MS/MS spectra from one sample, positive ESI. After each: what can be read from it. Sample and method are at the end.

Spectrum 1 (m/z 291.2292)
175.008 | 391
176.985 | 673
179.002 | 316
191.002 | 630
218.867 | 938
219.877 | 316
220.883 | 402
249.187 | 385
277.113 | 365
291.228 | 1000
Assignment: Best ion formula, uncertain: C17H32NaO2+. This ion alone may not settle the call. Some main peaks are unassigned, so the spectrum may be mixed. The spectrum may be mixed. Eluted at 15.1 min. CE 32.

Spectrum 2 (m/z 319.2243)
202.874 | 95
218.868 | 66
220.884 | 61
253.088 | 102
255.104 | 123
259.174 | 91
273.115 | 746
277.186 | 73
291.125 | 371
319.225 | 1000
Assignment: Best ion formula, uncertain: C18H32NaO3+. This ion alone may not settle the call. Some main peaks are unassigned, so the spectrum may be mixed. The spectrum may be mixed. Eluted at 15.1 min. CE 32.

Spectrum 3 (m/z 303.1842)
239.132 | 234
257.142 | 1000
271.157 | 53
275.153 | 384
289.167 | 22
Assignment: Likely metal adduct ion. (p = 0.65). Eluted at 15.1 min. CE 32.

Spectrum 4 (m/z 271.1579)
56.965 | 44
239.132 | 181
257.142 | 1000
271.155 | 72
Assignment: Probably not a sample metabolite as such: calcium adduct ion, CaC13H27O3+. (p = 0.82). Eluted at 15.1 min. CE 32.

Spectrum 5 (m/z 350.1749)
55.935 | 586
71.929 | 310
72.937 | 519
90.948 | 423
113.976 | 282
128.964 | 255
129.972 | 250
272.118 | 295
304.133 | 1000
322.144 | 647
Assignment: Probably not a sample metabolite as such: iron adduct ion, FeC15H34O5+. (p = 0.83). Eluted at 15.1 min. CE 32.

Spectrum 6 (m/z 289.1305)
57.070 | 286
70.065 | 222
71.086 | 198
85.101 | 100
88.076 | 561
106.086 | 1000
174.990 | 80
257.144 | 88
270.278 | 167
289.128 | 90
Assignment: By mass alone: 106.086 C4H12NO2+, 88.076 C4H10NO+, 85.101 C6H13+, 71.086 C5H11+, 70.065 C4H8N+, 57.070 C4H9+. Often a marker: 70.065 (proline immonium); isomers are possible. The spectrum may be mixed. Eluted at 15.1 min. CE 32.

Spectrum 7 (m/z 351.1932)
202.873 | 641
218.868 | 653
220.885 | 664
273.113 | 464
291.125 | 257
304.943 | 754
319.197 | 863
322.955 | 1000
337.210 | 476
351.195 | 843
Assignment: Best ion formula, uncertain: C21H28NaO3+. This ion alone may not settle the call. Some main peaks are unassigned, so the spectrum may be mixed. The spectrum may be mixed. Eluted at 15.2 min. CE 32.

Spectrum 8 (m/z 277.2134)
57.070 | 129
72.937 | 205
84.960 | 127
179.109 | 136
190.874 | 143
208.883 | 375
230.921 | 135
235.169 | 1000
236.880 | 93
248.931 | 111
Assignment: The ion is C16H30NaO2+. This ion alone may not settle the call. The spectrum may be mixed. Eluted at 15.2 min. CE 32.

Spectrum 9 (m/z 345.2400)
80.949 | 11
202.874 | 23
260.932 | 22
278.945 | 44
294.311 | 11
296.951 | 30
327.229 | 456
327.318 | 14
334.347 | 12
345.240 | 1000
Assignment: Losses from the precursor: H2O to 327.229. Eluted at 15.2 min. CE 32.

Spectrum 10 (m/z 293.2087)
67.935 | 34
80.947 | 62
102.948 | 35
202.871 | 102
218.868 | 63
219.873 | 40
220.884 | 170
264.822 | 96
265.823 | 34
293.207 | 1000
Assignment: Likely inorganic or metal-containing ion. (p = 0.80). Eluted at 15.2 min. CE 32.

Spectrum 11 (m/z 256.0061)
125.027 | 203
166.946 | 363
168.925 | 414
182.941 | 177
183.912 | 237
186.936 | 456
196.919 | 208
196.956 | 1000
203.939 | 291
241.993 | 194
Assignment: Likely inorganic or metal-containing ion. (p = 0.80). Eluted at 15.2 min. CE 32.

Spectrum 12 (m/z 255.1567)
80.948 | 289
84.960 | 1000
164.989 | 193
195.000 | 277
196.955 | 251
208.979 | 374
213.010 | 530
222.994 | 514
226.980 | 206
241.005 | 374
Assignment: Unknown. The spectrum may be mixed. Eluted at 15.2 min. CE 32.

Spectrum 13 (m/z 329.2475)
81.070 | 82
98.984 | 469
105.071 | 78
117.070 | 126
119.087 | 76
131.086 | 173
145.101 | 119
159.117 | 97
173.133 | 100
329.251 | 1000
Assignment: By mass alone: 173.133 C13H17+, 159.117 C12H15+, 145.101 C11H13+, 131.086 C10H11+, 117.070 C9H9+, 81.070 C6H9+. Eluted at 15.2 min. CE 32.

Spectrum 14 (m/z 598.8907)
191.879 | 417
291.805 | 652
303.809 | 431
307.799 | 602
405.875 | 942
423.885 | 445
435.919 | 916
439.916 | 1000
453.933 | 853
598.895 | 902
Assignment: Likely inorganic or metal-containing ion. (p = 0.80). Eluted at 15.2 min. CE 32.

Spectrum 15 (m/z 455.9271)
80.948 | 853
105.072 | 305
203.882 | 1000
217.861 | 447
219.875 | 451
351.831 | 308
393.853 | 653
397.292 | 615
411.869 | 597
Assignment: Likely inorganic or metal-containing ion. (p = 0.65). Eluted at 15.2 min. CE 32.

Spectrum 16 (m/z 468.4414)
52.046 | 35
62.060 | 94 [C2H8NO+]
80.948 | 40
85.065 | 54 [C5H9O+]
102.091 | 158 [C5H12NO+]
123.117 | 43 [C9H15+]
311.294 | 409 [C20H39O2+]
328.320 | 94
368.352 | 581 [C23H46NO2+]
468.441 | 1000 [precursor]
Assignment: [M+H]+ of C29H57NO3; probably CCCCCCCCCCCCCCCCCC(=O)OCCN1C(C)(C)CC(O)CC1(C)C or a near isomer. (p = 0.71). Eluted at 15.2 min. CE 32.
Chance of each structure for C29H57NO3 [M+H]+: 0.71 CCCCCCCCCCCCCCCCCC(=O)OCCN1C(C)(C)CC(O)CC1(C)C | 0.29 none of these

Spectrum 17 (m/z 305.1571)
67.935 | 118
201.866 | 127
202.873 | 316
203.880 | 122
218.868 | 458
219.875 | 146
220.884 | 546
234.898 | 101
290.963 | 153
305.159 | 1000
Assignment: Best ion formula, uncertain: C18H25O2S+. A better scan would help confirm this. The spectrum may be mixed. Eluted at 15.2 min. CE 32.

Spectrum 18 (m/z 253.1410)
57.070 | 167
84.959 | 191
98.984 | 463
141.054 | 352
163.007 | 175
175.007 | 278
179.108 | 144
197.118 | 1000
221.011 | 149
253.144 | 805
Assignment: By mass alone: 57.070 C4H9+. The spectrum may be mixed. Eluted at 15.3 min. CE 32.

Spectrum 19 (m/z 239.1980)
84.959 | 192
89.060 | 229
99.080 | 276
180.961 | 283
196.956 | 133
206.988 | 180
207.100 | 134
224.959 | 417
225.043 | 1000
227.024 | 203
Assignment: By mass alone: 89.060 C4H9O2+. Often a marker: 89.060 (polyethylene glycol unit); isomers are possible. The spectrum may be mixed. Eluted at 15.3 min. CE 32.

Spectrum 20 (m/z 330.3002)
70.066 | 113 [C4H8N+]
71.086 | 210 [C5H11+]
80.948 | 253
82.945 | 119
88.076 | 1000 [C4H10NO+]
98.985 | 782
106.087 | 594 [C4H12NO2+]
176.988 | 157
269.249 | 425 [C17H33O2+ (C2H7NO lost)]
330.300 | 791 [precursor]
Assignment: Tentatively N,N-bis(2-hydroxyethyl)pentadecanamide, CCCCCCCCCCCCCCC(=O)N(CCO)CCO or a related isomer (C19H39NO3, [M+H]+). (p = 0.51). Eluted at 15.3 min. CE 32.
Chance of each structure for C19H39NO3 [M+H]+: 0.41 N,N-bis(2-hydroxyethyl)pentadecanamide, CCCCCCCCCCCCCCC(=O)N(CCO)CCO | 0.59 none of these

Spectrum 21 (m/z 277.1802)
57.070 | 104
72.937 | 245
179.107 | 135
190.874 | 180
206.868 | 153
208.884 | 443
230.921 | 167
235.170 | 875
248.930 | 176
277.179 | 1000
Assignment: Best ion formula, uncertain: C17H25O3+. The spectrum may be mixed. Eluted at 15.4 min. CE 32.

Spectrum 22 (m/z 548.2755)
80.948 | 97
107.049 | 1000 [C7H7O+]
120.966 | 134
149.060 | 938 [C9H9O2+]
163.111 | 123 [C11H15O+]
164.010 | 115
167.070 | 269 [C9H11O3+]
419.351 | 206
505.232 | 163 [C25H39NaO7P+ (C2H5N lost)]
548.279 | 157 [precursor]
Assignment: A weak lead: LPE 22:6, C27H44NO7P, [M+Na]+. (p = 0.51) The spectrum may be mixed. Eluted at 15.4 min. CE 32.

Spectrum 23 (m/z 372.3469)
73.047 | 70
80.948 | 60
91.057 | 43
161.028 | 64
162.029 | 94
203.872 | 42
283.263 | 1000 [C18H35O2+ (C4H11NO lost)]
285.006 | 37
286.008 | 44
323.950 | 47
Assignment: The ion is C22H46NO3+. A better scan would help confirm this. (p = 0.92) The spectrum may be mixed. Eluted at 15.4 min. CE 32.
Chance of each structure: 0.12 2-hexadecanoyloxyethyl-(2-hydroxyethyl)-dimethylazanium, CCCCCCCCCCCCCCCC(=O)OCC[N+](C)(C)CCO as [M]+ | 0.03 6-heptadecyl-4-hydroxyoxan-2-one, CCCCCCCCCCCCCCCCCC1CC(O)CC(=O)O1 as [M+NH4]+ | 0.85 none of these

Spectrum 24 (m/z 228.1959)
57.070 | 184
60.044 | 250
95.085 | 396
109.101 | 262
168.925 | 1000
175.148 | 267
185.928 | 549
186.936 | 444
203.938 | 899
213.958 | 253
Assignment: Best ion formula, uncertain: C13H26NO2+. The spectrum may be mixed. Eluted at 15.4 min. CE 32.

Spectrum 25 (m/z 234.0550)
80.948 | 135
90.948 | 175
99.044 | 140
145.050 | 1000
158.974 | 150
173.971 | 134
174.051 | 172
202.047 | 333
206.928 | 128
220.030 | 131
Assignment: By mass alone: 145.050 C6H9O4+, 99.044 C5H7O2+. Eluted at 15.4 min. CE 32.

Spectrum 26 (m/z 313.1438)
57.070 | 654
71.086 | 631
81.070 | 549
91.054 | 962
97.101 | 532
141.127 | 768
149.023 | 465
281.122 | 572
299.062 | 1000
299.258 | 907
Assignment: By mass alone: 149.023 C8H5O3+, 141.127 C9H17O+, 97.101 C7H13+, 91.054 C7H7+, 81.070 C6H9+, 71.086 C5H11+, 57.070 C4H9+. Often a marker: 149.023 (phthalate), 91.054 (benzyl or tropylium); isomers are possible. The spectrum may be mixed. Eluted at 15.4 min. CE 32.

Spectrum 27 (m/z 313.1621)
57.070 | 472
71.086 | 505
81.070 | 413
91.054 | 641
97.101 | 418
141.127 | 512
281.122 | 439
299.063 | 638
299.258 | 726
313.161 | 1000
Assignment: By mass alone: 141.127 C9H17O+, 97.101 C7H13+, 91.054 C7H7+, 81.070 C6H9+, 71.086 C5H11+, 57.070 C4H9+. Often a marker: 91.054 (benzyl or tropylium); isomers are possible. The spectrum may be mixed. Eluted at 15.4 min. CE 32.

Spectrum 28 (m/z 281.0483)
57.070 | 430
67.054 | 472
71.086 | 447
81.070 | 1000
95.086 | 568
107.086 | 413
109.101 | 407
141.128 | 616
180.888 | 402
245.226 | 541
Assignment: By mass alone: 107.086 C8H11+, 95.086 C7H11+, 81.070 C6H9+, 71.086 C5H11+, 67.054 C5H7+, 57.070 C4H9+. The spectrum may be mixed. Eluted at 15.4 min. CE 32.

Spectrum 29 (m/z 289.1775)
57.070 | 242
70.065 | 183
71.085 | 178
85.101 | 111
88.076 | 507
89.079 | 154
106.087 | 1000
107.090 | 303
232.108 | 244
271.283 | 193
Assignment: By mass alone: 106.087 C4H12NO2+, 88.076 C4H10NO+, 85.101 C6H13+, 71.085 C5H11+, 70.065 C4H8N+, 57.070 C4H9+. Often a marker: 70.065 (proline immonium); isomers are possible. The spectrum may be mixed. Eluted at 15.4 min. CE 32.

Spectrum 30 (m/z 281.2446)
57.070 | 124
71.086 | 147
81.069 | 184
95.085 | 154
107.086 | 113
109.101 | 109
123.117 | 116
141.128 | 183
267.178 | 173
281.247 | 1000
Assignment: Possibly a dimer of the ion at 141.128. By mass alone: 81.069 C6H9+, 71.086 C5H11+, 57.070 C4H9+. The spectrum may be mixed. Eluted at 15.4 min. CE 32.

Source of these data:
Source: Homo sapiens
Mass spectrometer: Thermo Q Exactive HF-X Orbitrap
Preparation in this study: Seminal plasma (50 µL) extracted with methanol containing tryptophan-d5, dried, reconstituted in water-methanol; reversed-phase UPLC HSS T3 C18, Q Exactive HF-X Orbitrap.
This injection: birth outcome: Not-live birth; clinical group: low semen quality; material: seminal plasma; chromatography: Reversed phase; Acquity UPLC HSS T3 C18 (100 x 2.1mm, 1.8um)
Dataset: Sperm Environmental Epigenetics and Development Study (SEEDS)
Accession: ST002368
